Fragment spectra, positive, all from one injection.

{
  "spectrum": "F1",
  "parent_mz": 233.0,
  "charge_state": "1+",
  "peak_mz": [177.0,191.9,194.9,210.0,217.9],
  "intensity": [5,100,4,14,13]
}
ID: Reads as inorganic or metal-containing ion. This scan alone may not settle the call. Observed at 179 s. Collision energy 35.

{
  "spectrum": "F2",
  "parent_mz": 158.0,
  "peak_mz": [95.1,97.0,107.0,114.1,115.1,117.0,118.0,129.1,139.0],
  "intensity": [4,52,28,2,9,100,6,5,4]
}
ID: Reads as inorganic or metal-containing ion. This scan alone may not settle the call. Observed at 181 s. Collision energy 35.

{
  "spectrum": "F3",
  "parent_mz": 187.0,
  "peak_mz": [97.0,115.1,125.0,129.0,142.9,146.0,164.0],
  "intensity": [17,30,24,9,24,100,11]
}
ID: Reads as inorganic or metal-containing ion. This scan alone may not settle the call. Observed at 181 s. Collision energy 35.

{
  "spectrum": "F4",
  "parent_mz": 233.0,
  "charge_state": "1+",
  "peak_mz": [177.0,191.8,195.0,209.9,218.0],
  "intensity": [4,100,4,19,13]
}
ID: Reads as inorganic or metal-containing ion. Observed at 182 s. Collision energy 35.

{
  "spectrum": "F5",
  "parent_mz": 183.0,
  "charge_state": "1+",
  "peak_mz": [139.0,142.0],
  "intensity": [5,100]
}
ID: Reads as inorganic or metal-containing ion. Observed at 182 s. Collision energy 35.

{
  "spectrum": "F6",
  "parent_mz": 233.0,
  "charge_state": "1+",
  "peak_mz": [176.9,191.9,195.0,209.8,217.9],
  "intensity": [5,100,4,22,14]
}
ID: Reads as inorganic or metal-containing ion. Observed at 184 s. Collision energy 35.

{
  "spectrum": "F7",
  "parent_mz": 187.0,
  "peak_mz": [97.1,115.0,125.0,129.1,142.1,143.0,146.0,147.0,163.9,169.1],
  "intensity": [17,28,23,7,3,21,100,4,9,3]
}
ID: Reads as inorganic or metal-containing ion. This scan alone may not settle the call. Observed at 186 s. Collision energy 35.

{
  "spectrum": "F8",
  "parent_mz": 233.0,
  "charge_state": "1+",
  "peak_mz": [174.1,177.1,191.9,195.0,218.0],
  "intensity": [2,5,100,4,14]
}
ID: Reads as inorganic or metal-containing ion. Observed at 187 s. Collision energy 35.

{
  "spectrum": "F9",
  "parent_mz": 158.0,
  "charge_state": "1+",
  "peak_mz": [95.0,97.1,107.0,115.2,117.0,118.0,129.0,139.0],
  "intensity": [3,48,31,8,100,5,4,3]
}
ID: Reads as inorganic or metal-containing ion. This scan alone may not settle the call. Observed at 188 s. Collision energy 35.

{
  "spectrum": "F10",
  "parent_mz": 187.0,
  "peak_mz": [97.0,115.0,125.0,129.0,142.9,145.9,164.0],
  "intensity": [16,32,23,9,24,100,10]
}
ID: Reads as inorganic or metal-containing ion. This scan alone may not settle the call. Observed at 189 s. Collision energy 35.

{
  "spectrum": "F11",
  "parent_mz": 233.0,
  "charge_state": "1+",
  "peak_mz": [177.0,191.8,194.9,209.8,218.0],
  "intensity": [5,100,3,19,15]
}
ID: Reads as inorganic or metal-containing ion. Observed at 190 s. Collision energy 35.

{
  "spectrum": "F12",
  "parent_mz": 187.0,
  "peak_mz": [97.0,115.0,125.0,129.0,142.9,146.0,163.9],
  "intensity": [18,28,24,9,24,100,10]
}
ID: Reads as inorganic or metal-containing ion. This scan alone may not settle the call. Observed at 191 s. Collision energy 35.

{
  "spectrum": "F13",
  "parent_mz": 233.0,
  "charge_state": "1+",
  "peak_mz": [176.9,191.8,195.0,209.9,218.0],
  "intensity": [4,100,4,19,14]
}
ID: Reads as inorganic or metal-containing ion. This scan alone may not settle the call. Observed at 192 s. Collision energy 35.

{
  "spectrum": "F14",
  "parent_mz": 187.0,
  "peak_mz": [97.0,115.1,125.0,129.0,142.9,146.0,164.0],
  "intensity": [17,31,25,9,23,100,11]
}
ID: Reads as inorganic or metal-containing ion. Observed at 194 s. Collision energy 35.

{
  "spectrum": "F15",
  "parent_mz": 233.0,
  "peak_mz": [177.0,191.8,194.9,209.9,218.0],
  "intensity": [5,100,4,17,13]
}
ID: Reads as inorganic or metal-containing ion. Observed at 195 s. Collision energy 35.

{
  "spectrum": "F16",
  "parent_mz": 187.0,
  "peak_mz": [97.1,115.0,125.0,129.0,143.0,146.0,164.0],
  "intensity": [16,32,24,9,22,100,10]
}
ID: Reads as inorganic or metal-containing ion. This scan alone may not settle the call. Observed at 197 s. Collision energy 35.

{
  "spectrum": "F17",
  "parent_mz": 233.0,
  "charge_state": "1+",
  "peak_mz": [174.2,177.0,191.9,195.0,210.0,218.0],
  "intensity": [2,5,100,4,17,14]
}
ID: Reads as inorganic or metal-containing ion. Observed at 197 s. Collision energy 35.

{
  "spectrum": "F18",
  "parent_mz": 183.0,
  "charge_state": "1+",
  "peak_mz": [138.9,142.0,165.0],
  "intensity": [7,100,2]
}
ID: Reads as inorganic or metal-containing ion. Observed at 198 s. Collision energy 35.

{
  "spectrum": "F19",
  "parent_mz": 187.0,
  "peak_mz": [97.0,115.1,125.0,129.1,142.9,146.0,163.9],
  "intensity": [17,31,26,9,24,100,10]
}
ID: Reads as inorganic or metal-containing ion. This scan alone may not settle the call. Observed at 199 s. Collision energy 35.

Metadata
Listed for the study as a whole: Physcomitrium patens, blank sample
MS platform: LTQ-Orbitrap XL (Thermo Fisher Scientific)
Sample metadata: tissue: gametophore; organism: Physcomitrium patens; treatment: 18O treatment; strain: Gransden
Study: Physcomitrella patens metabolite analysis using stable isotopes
